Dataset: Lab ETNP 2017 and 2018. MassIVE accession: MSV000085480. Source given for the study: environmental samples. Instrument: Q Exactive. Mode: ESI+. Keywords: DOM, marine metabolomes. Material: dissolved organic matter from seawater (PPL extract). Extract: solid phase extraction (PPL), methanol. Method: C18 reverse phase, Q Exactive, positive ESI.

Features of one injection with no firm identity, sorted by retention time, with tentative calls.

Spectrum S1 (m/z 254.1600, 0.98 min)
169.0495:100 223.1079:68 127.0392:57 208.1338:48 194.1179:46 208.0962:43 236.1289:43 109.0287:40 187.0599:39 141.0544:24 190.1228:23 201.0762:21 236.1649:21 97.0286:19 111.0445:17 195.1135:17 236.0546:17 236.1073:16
Best ion formula, uncertain: C10H24NO6+. This spectrum alone may not be enough to confirm it.

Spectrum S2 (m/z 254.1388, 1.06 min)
254.1389:100[precursor] 196.1332:6[C11H18NO2+ (loss of C2H2O2)] 195.1130:3 194.1176:3[C11H16NO2+ (loss of C2H4O2)] 169.0502:3[C8H9O4+ (loss of C5H11N)] 187.0596:2 127.0391:2[C6H7O3+] 236.1280:1[C13H18NO3+ (loss of H2O)] 236.0910:1 171.0137:1 97.0284:1[C5H5O2+] 96.0807:1[C6H10N+] 208.1326:1[C12H18NO2+ (loss of CH2O2)] 99.0441:1[C5H7O2+] 124.0754:1[C7H10NO+] 159.0645:1[C7H11O4+ (loss of C6H9N)] 205.0702:1 109.0288:1[C6H5O2+]
Ion C13H20NO4+, likely [M+H]+ of C13H19NO4; structure open.

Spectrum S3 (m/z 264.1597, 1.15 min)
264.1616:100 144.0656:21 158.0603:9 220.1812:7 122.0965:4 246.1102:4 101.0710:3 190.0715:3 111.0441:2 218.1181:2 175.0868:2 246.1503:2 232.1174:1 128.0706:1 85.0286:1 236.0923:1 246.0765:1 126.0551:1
Precursor loses C2H6O to 218.1181. Small ions: 144.0656 C6H10NO3+, 122.0965 C8H12N+, 111.0441 C6H7O2+, 101.0710 C4H9N2O+. No confident formula. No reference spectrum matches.

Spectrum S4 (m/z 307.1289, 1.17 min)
307.1297:100[precursor] 263.1755:15 289.1189:10[C15H17N2O4+ (loss of H2O)] 162.0911:4[C10H12NO+] 271.1075:3[C15H15N2O3+ (loss of 2 H2O)] 245.1284:3[C14H17N2O2+ (loss of CH2O3)] 289.0838:2 85.0287:2[C4H5O2+] 99.0441:1[C5H7O2+] 263.1446:1 263.1396:1[C14H19N2O3+ (loss of CO2)] 126.0549:1[C6H8NO2+] 87.0443:1[C4H7O2+] 127.0391:1[C6H7O3+] 245.1656:1 122.0607:1[C7H8NO+] 261.1235:1[C14H17N2O3+ (loss of CH2O2)] 289.1529:1
Best ion formula, uncertain: C15H19N2O5+. This scan alone may not settle the call.

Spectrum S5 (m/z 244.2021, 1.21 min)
244.2022:100[precursor] 100.1121:82[C6H14N+] 209.1649:28[C12H21N2O+ (loss of H2O + NH3)] 227.1755:25[C12H23N2O2+ (loss of NH3)] 128.0706:6[C6H10NO2+] 114.0913:6[C6H12NO+] 117.1386:4[C6H17N2+] 100.0756:4[C5H10NO+]
Tentatively N'-(6-aminohexyl)hexanediamide, NCCCCCCNC(=O)CCCCC(N)=O (C12H25N3O2, [M+H]+).
Candidates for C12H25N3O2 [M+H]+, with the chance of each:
N'-(6-aminohexyl)hexanediamide, NCCCCCCNC(=O)CCCCC(N)=O, p=52%
not listed, p=48%

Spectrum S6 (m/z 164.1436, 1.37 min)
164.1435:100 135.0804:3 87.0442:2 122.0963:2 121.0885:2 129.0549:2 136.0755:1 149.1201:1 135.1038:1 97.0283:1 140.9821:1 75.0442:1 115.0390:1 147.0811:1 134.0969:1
Best ion formula, uncertain: C11H18N+.

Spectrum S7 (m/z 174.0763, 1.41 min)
132.0656:100[C5H10NO3+ (loss of C2H2O)] 100.0393:40[C4H6NO2+ (loss of C3H6O2)] 142.0500:34[C6H8NO3+ (loss of CH4O)] 128.0707:21[C6H10NO2+ (loss of CH2O2)] 114.0551:13[C5H8NO2+ (loss of C2H4O2)] 174.0769:9[precursor] 156.0655:9[C7H10NO3+ (loss of H2O)] 96.0444:8[C5H6NO+ (loss of C2H6O3)] 86.0602:5[C4H8NO+ (loss of C3H4O3)] 88.0759:4[C4H10NO+ (loss of C3H2O3)]
Ion C7H12NO4+, likely [M+H]+ of C7H11NO4; structure open.

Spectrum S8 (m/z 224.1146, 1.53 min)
224.1134:100[precursor] 209.0908:41[C8H11N5O2+•] 127.0389:5 206.0807:5[C9H10N4O2+•] 178.0858:3 157.0495:3 206.0995:2 200.9723:2 206.1174:2
Ion C9H14N5O2+, likely [M+H]+ of C9H13N5O2; structure open.

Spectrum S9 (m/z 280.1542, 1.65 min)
280.1544:100[precursor] 262.1057:4 120.0807:3[C8H10N+] 150.9884:3 262.1442:2[C15H20NO3+ (loss of H2O)] 263.0992:2 134.0965:2[C9H12N+] 234.1484:2[C14H20NO2+ (loss of CH2O2)] 102.0551:1[C4H8NO2+] 104.9830:1 194.1179:1[C11H16NO2+ (loss of C4H6O2)] 234.1123:1[C13H16NO3+ (loss of C2H6O)] 192.1022:1[C11H14NO2+ (loss of C4H8O2)] 164.0695:1 235.1078:1 220.1337:1[C13H18NO2+ (loss of C2H4O2)] 220.0975:1[C12H14NO3+ (loss of C3H8O)] 216.1405:1
Ion formula C15H22NO4+; adduct and structure open.

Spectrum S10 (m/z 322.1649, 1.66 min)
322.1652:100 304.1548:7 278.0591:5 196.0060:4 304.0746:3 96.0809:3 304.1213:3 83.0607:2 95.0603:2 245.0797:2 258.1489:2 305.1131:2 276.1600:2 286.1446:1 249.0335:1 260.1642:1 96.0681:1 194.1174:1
Best ion formula, uncertain: C17H24NO5+. This scan alone may not settle the call.

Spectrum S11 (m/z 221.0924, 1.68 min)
175.0867:100[C10H11N2O+ (loss of CH2O2)] 221.0926:39[precursor] 158.0602:36[C10H8NO+ (loss of CH5NO2)] 130.0651:19[C9H8N+ (loss of C2H5NO3)] 203.0817:9[C11H11N2O2+ (loss of H2O)] 157.0762:8[C10H9N2+ (loss of CH2O2 + H2O)] 132.0444:7[C8H6NO+ (loss of C3H7NO2)] 204.0654:5[C11H10NO3+ (loss of NH3)]
Tentatively Oxindolylalanine, NC(CC1C(=O)Nc2ccccc21)C(=O)O (C11H12N2O3, [M+H]+).
Candidates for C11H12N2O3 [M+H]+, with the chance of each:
Oxindolylalanine, NC(CC1C(=O)Nc2ccccc21)C(=O)O, p=64%
O=C(O)C1CC2c3ccccc3NOC2N1, p=4%
2-(3-amino-2-oxo-3,4-dihydro-1H-quinolin-4-yl)acetic acid, NC1C(=O)Nc2ccccc2C1CC(=O)O, p=4%
O=C(O)C1CC2(O)c3ccccc3NC2N1, p=3%
not listed, p=25%

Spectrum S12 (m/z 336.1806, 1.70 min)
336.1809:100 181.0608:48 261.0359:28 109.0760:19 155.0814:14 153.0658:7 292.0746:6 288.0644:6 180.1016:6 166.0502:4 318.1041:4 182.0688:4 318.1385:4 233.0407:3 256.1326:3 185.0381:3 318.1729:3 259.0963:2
Best ion formula, uncertain: C18H26NO5+. This scan alone may not settle the call.

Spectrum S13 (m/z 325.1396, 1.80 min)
325.1403:100[precursor] 307.1288:35[C15H19N2O5+ (loss of H2O)] 289.1178:15[C15H17N2O4+ (loss of 2 H2O)] 307.0914:12 279.1328:8 261.1226:8[C14H17N2O3+ (loss of CH2O2 + H2O)] 308.1157:8 140.0709:7[C7H10NO2+] 263.1398:6[C14H19N2O3+ (loss of CH2O3)] 168.0655:5[C8H10NO3+] 245.1310:2 124.0759:2[C7H10NO+] 237.0863:2[C11H13N2O4+ (loss of C4H8O2)] 308.0797:2 290.1009:2 133.1010:2[C10H13+] 174.0906:2[C11H12NO+] 307.1648:2
Ion C15H21N2O6+, likely [M+H]+ of C15H20N2O6; structure open.

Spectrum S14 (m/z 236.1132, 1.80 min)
159.0654:100[C7H11O4+ (loss of C2H7NO2)] 208.0241:22 218.0804:13 218.1183:13 190.0858:7 111.0439:5[C6H7O2+]
Likely triacetin, CC(=O)OCC(COC(C)=O)OC(C)=O (C9H14O6, [M+NH4]+).
Candidates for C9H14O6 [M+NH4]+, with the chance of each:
triacetin, CC(=O)OCC(COC(C)=O)OC(C)=O, p=79%
1,1-diacetyloxypropan-2-yl acetate, CC(=O)OC(C)C(OC(C)=O)OC(C)=O, p=4%
not listed, p=17%

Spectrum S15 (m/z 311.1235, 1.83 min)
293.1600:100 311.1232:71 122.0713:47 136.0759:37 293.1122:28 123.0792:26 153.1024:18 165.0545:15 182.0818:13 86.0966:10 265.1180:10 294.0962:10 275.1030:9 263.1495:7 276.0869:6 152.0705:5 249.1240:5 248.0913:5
Best ion formula, uncertain: C14H19N2O6+.
